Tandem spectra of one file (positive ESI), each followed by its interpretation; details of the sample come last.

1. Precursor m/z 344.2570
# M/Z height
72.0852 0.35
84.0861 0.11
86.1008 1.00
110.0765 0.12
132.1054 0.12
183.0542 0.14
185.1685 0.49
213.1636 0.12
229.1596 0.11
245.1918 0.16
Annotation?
Likely formula C17H33N3O4 ([M+H]+, ion C17H34N3O4+). Much of the strong signal is not assigned to this ion. It comes off at 211 s.

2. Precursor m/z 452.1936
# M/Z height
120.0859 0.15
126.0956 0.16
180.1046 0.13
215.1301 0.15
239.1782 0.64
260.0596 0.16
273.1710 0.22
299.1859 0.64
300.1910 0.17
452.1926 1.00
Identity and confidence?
Formula: undetermined. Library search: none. It comes off at 211 s.

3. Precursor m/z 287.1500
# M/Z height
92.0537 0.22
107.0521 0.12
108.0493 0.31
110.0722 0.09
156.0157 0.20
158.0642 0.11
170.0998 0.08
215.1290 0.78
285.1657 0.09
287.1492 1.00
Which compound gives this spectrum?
Tentative composition C12H24NaO6+. This scan alone may not settle the call. It comes off at 213 s.

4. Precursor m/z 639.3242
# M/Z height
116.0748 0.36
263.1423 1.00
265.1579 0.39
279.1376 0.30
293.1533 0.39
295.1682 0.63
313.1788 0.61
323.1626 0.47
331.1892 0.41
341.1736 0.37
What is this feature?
Tentative composition C30H47N4O11+. Confidence 0.64. It comes off at 215 s.
Structure candidates for C30H46N4O11 [M+H]+, most likely first: CC(C)CC(NC(=O)C(NCC(=O)C(O)C(O)C(O)CO)C(C)O)C(=O)NC(Cc1ccccc1)C(=O)N1CCCC1C(=O)O (in silico): 0.14; not listed: 0.86
Peak formulas, by exact mass: m/z 263.1423 C14H19N2O3+; m/z 265.1579 C14H21N2O3+; m/z 279.1376 C14H19N2O4+; m/z 293.1533 C15H21N2O4+; m/z 295.1682 C15H23N2O4+; m/z 313.1788 C15H25N2O5+; m/z 323.1626 C16H23N2O5+; m/z 331.1892 C15H27N2O6+; m/z 341.1736 C16H25N2O6+

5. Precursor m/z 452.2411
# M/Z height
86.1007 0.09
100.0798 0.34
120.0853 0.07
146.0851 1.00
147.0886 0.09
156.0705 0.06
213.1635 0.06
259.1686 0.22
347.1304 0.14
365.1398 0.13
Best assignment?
Likely formula C22H33N3O7 ([M+H]+, ion C22H34N3O7+). Class: Carboxylic acids and derivatives. This scan alone may not settle the call. Confidence 0.84. It comes off at 216 s.
Peak formulas, by exact mass: m/z 146.0851 C9H10N2+•; m/z 259.1686 C12H23N2O4+; m/z 365.1398 C17H21N2O7+

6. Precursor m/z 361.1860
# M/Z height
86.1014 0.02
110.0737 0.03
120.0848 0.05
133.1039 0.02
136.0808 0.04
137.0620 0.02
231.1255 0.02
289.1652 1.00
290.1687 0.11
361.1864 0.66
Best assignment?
Tentative composition C13H25N6O6+. The call may need more than this one scan. Confidence 0.68. It comes off at 217 s.
Peak formulas, by exact mass: m/z 289.1652 C10H21N6O4+; m/z 361.1864 C13H25N6O6+ (precursor)

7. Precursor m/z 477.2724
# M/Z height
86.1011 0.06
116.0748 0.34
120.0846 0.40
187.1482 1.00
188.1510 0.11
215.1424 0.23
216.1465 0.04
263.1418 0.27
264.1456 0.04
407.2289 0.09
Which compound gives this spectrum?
Tentative composition C24H37N4O6+. This scan alone may not settle the call. It comes off at 222 s.

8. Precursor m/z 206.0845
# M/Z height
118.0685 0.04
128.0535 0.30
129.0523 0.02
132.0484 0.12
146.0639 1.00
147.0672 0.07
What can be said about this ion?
Tentative composition C11H12NO3+. Much of the strong signal is not assigned to this ion. It comes off at 224 s.

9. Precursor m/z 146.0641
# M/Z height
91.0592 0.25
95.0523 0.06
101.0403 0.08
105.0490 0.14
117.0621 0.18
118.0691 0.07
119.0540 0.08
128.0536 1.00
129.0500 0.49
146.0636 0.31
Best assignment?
Likely formula C6H11NOS ([M+H]+, ion C6H12NOS+). This scan alone may not settle the call. Confidence 0.75. It comes off at 224 s.
Peak formulas, by exact mass: m/z 91.0592 C4H11S+; m/z 118.0691 C5H12NS+; m/z 119.0540 C5H11OS+; m/z 128.0536 C6H10NS+; m/z 146.0636 C6H12NOS+ (precursor)

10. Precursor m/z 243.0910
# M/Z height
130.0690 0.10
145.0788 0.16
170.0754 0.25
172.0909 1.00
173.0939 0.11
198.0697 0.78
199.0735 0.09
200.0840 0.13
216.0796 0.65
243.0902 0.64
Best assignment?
[M+H]+ of C12H10N4O2, probably lumichrome, Cc1cc2nc3[nH]c(=O)[nH]c(=O)c3nc2cc1C. Much of the strong signal is not assigned to this ion. It comes off at 227 s.

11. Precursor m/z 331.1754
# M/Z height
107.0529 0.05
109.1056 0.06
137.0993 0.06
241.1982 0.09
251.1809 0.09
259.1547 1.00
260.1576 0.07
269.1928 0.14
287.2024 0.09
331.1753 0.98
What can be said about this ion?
Candidate ion formulas, none certain: C20H27O2S+ (score 0.58, explains 77%). Assuming C20H27O2S+: peaks explained: 287.2024 C19H27O2+, 269.1928 C19H25O+, 259.1547 C17H23S+, 251.1809 C19H23+, 241.1982 C18H25+, 107.0529 C4H11OS+. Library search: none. It comes off at 227 s.

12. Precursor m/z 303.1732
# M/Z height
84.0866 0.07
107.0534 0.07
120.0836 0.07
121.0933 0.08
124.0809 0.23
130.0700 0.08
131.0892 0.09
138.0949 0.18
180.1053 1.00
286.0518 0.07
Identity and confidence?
Tentative composition C17H23N2O3+. This scan alone may not settle the call. Much of the strong signal is not assigned to this ion. It comes off at 227 s.

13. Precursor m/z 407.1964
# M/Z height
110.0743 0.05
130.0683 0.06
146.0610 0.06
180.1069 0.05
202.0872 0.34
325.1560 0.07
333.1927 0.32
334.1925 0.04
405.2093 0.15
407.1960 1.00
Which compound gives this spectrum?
Tentative composition C22H28N2NaO4+. It comes off at 228 s.

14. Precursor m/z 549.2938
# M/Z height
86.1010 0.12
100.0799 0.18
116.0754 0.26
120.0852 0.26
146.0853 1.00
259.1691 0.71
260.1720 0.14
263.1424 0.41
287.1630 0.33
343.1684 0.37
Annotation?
Tentative composition C27H41N4O8+. Confidence 0.63. It comes off at 229 s.
Peak formulas, by exact mass: m/z 146.0853 C9H10N2+•; m/z 259.1691 C12H23N2O4+; m/z 263.1424 C14H19N2O3+; m/z 287.1630 C13H23N2O5+; m/z 343.1684 C19H23N2O4+

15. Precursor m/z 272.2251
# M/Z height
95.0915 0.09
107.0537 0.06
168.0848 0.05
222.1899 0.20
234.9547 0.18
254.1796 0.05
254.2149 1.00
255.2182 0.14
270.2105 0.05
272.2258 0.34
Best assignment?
Tentative composition C15H30NO3+. This scan alone may not settle the call. Confidence 0.68. It comes off at 231 s.
Peak formulas, by exact mass: m/z 254.2149 C15H28NO2+; m/z 272.2258 C15H30NO3+ (precursor)

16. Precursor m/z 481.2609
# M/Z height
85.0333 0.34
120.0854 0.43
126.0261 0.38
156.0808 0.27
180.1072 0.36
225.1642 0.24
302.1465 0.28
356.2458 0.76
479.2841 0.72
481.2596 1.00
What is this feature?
Composition C21H41N2O8S+; not identified further. This scan alone may not settle the call. It comes off at 231 s.

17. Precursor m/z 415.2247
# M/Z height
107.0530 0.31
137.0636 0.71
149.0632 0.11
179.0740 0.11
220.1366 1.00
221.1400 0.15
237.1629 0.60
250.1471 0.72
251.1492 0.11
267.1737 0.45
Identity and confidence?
Likely formula C23H30N2O5 ([M+H]+, ion C23H31N2O5+). This scan alone may not settle the call. Confidence 0.90. It comes off at 233 s.
Structure candidates for C23H30N2O5 [M+H]+, most likely first: COc1cc(CCC(=O)NCCCCNC(=O)CCc2ccc(O)cc2)ccc1O (in silico): 0.15; not listed: 0.85
Peak formulas, by exact mass: m/z 179.0740 C13H9N+•; m/z 220.1366 C13H18NO2+; m/z 237.1629 C13H21N2O2+; m/z 250.1471 C14H20NO3+; m/z 267.1737 C14H23N2O3+

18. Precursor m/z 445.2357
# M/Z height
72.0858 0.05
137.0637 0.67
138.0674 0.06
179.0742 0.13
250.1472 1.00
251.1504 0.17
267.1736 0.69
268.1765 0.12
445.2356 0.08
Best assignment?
[M+H]+ of C24H32N2O6; best candidate, uncertain: JBIR-94, COc1cc(CCC(=O)NCCCCNC(=O)CCc2ccc(O)c(OC)c2)ccc1O. Confidence 0.69. It comes off at 236 s.
Structure candidates for C24H32N2O6 [M+H]+, most likely first: JBIR-94, COc1cc(CCC(=O)NCCCCNC(=O)CCc2ccc(O)c(OC)c2)ccc1O: 0.69; not listed: 0.31
Peak formulas, by exact mass: m/z 179.0742 C13H9N+•; m/z 250.1472 C14H20NO3+; m/z 267.1736 C14H23N2O3+; m/z 445.2356 C24H33N2O6+ (precursor)

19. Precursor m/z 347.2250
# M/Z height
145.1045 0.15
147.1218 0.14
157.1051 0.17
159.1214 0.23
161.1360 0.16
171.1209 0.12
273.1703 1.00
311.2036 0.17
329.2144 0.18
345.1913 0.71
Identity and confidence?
Tentative composition C21H31O4+. Another ion of the same compound would help confirm this. Much of the strong signal is not assigned to this ion. It comes off at 238 s.

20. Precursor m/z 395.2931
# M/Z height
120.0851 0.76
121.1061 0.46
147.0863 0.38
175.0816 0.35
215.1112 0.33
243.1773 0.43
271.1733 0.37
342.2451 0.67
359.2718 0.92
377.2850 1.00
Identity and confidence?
Likely formula C22H38N2O4 ([M+H]+, ion C22H39N2O4+). Much of the strong signal is not assigned to this ion. It comes off at 239 s.

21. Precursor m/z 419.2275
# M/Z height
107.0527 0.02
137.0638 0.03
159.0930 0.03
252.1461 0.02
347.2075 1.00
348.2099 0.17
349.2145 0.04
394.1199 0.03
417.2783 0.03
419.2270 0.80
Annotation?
Likely formula C18H36O9 ([M+Na]+, ion C18H36NaO9+). Class: Carboxylic acids and derivatives. Confidence 0.86. It comes off at 242 s.
Structure candidates for C18H36O9 [M+Na]+, most likely first: CCCOCCOCCOCCOCCOCCOCCOCCC(=O)O: 0.06; O=C(O)CCOCCCOCCCOCCCOCCCOCC(O)CO (in silico): 0.04; CC(C)OCCOCCOCCOCCOCCOCCOCCC(=O)O: 0.04; COCCOCCOCCOCCOCCCOCCCOCCC(=O)O (in silico): 0.03; not listed: 0.83

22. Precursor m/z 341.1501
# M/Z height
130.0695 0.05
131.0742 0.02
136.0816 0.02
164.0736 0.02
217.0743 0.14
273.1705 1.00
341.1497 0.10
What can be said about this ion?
Composition C17H22N2NaO4+; not identified further. Another ion of the same compound would help confirm this. Much of the strong signal is not assigned to this ion. It comes off at 242 s.

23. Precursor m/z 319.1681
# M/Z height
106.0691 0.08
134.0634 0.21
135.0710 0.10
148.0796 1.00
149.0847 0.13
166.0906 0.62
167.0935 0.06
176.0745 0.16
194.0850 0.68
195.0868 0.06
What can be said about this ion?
Tentative composition C17H23N2O4+. This scan alone may not settle the call. Much of the strong signal is not assigned to this ion. It comes off at 243 s.

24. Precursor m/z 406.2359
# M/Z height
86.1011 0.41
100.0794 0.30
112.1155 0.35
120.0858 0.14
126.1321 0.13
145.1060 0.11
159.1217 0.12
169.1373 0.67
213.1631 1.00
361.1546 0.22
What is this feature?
Tentative composition C21H32N3O5+. This scan alone may not settle the call. Much of the strong signal is not assigned to this ion. It comes off at 247 s.

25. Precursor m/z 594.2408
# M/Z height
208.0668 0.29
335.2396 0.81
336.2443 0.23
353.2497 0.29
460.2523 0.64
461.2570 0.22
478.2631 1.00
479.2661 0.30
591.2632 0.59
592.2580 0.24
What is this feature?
Likely formula C26H43NO10S2 ([M+H]+, ion C26H44NO10S2+). Confidence 0.85. It comes off at 249 s.
Structure candidates for C26H43NO10S2 [M+H]+, most likely first: CC(CCC(=O)NCCS(=O)(=O)O)C1CCC2C3C(=O)CC4CC(OS(=O)(=O)O)CCC4(C)C3CC(O)C12C (in silico): 0.04; CC(CCC(=O)NCCS(=O)(=O)O)C1CCC2C3C(OS(=O)(=O)O)CC4CC(=O)CCC4(C)C3CC(O)C12C (in silico): 0.03; CC(CCC(=O)NCCS(=O)(=O)O)C1CCC2C3C(O)CC4CC(=O)CCC4(C)C3CC(OS(=O)(=O)O)C12C (in silico): 0.03; not listed: 0.90
Peak formulas, by exact mass: m/z 208.0668 C7H14NO4S+; m/z 335.2396 C24H31O+; m/z 353.2497 C24H33O2+; m/z 460.2523 C23H40O7S+•

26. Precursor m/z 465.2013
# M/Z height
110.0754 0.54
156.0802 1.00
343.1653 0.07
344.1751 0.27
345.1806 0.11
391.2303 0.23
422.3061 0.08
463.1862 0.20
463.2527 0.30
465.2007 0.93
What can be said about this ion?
Likely formula C24H30N2O6 ([M+Na]+, ion C24H30N2NaO6+). Another ion of the same compound would help confirm this. Confidence 0.86. It comes off at 250 s.
Peak formulas, by exact mass: m/z 156.0802 C9H11NNa+; m/z 343.1653 C17H24N2NaO4+; m/z 465.2007 C24H30N2NaO6+ (precursor)

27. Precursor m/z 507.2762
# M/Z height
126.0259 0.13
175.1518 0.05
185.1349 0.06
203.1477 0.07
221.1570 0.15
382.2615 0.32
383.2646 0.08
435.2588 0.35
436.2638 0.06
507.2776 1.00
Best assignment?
Tentative composition C23H43N2O8S+. Confidence 0.51. It comes off at 250 s.
Peak formulas, by exact mass: m/z 126.0259 C5H6N2S+•; m/z 185.1349 C14H17+; m/z 203.1477 C11H23OS+; m/z 221.1570 C14H21O2+; m/z 382.2615 C21H36NO5+; m/z 435.2588 C20H39N2O6S+; m/z 507.2776 C23H43N2O8S+ (precursor)

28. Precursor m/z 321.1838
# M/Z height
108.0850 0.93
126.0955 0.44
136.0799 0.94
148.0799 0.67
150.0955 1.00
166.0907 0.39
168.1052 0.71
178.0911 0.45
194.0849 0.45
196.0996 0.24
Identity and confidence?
Tentative composition C17H25N2O4+. The call may need more than this one scan. Much of the strong signal is not assigned to this ion. It comes off at 251 s.

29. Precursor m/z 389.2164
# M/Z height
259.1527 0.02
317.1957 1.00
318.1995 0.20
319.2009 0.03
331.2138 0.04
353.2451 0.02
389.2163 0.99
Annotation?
Tentative composition C17H34NaO8+. Confidence 0.80. It comes off at 251 s.
Structure candidates for C17H34O8 [M+Na]+, most likely first: CCCCOCCOCCOCCOCCOCCOCCC(=O)O: 0.37; not listed: 0.63
Peak formulas, by exact mass: m/z 317.1957 C14H30NaO6+; m/z 389.2163 C17H34NaO8+ (precursor)

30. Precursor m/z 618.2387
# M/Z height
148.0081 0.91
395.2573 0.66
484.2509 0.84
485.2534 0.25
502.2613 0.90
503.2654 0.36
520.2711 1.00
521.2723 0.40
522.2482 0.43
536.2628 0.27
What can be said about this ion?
Composition C26H45NNaO10S2+; not identified further. Class: Steroids and steroid derivatives. Confidence 0.99. It comes off at 254 s.
Peak formulas, by exact mass: m/z 148.0081 C4H6NO3S+

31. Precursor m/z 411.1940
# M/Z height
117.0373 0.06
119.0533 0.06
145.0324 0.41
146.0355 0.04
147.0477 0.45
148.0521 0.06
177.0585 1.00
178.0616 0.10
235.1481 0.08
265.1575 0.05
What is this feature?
[M+H]+ of C23H26N2O5, probably COc1cc(C=CC(=O)NCCCCNC(=O)C=Cc2ccc(O)cc2)ccc1O. This scan alone may not settle the call. Confidence 0.74. It comes off at 254 s.
Structure candidates for C23H26N2O5 [M+H]+, most likely first: COc1cc(C=CC(=O)NCCCCNC(=O)C=Cc2ccc(O)cc2)ccc1O: 0.74; not listed: 0.26
Peak formulas, by exact mass: m/z 177.0585 C13H7N+•; m/z 265.1575 C14H21N2O3+

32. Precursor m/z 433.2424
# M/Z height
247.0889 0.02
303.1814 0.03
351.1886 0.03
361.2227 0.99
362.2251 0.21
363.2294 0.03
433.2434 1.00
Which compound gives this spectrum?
Likely formula C19H38O9 ([M+Na]+, ion C19H38NaO9+). Confidence 0.72. It comes off at 255 s.
Structure candidates for C19H38O9 [M+Na]+, most likely first: CCCCOCCOCCOCCOCCOCCOCCOCCC(=O)O: 0.23; not listed: 0.77
Peak formulas, by exact mass: m/z 361.2227 C16H34NaO7+; m/z 433.2434 C19H38NaO9+ (precursor)

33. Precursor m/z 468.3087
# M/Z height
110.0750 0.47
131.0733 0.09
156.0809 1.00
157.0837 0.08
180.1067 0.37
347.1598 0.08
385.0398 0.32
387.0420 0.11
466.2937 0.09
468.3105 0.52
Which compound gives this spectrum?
Composition C24H42N3O6+; not identified further. This scan alone may not settle the call. It comes off at 260 s.

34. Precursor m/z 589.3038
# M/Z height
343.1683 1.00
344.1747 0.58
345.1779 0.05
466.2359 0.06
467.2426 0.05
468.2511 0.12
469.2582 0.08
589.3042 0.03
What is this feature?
[M+H]+ of C33H40N4O6; best candidate, uncertain: C=CC1=C(C)C(CC2=NC(=Cc3[nH]c(CC4NC(=O)C(C)=C4CC)c(C)c3CCC(=O)O)C(CCC(=O)O)=C2C)NC1=O. Confidence 0.55. It comes off at 263 s.
Structure candidates for C33H40N4O6 [M+H]+, most likely first: C=CC1=C(C)C(CC2=NC(=Cc3[nH]c(CC4NC(=O)C(C)=C4CC)c(C)c3CCC(=O)O)C(CCC(=O)O)=C2C)NC1=O: 0.55; not listed: 0.45
Peak formulas, by exact mass: m/z 343.1683 C19H23N2O4+; m/z 344.1747 C19H24N2O4+•; m/z 466.2359 C26H32N3O5+; m/z 468.2511 C26H34N3O5+; m/z 589.3042 C33H41N4O6+ (precursor)

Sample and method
Species: Mus musculus
Acquired on: impact
Study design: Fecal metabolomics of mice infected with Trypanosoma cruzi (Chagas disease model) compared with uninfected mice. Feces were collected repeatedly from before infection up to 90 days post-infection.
Treatment: Trypanosoma cruzi infection (CL+Luc)
Infection phase: post
Time: day 21 post-infection
Latitude and longitude as deposited: 32.84 N, 117.26 W
Extract: 50% methanol
Method: LC-MS C18 positive ESI, maXis Impact
Health: Chagas disease (infected)
Material: feces
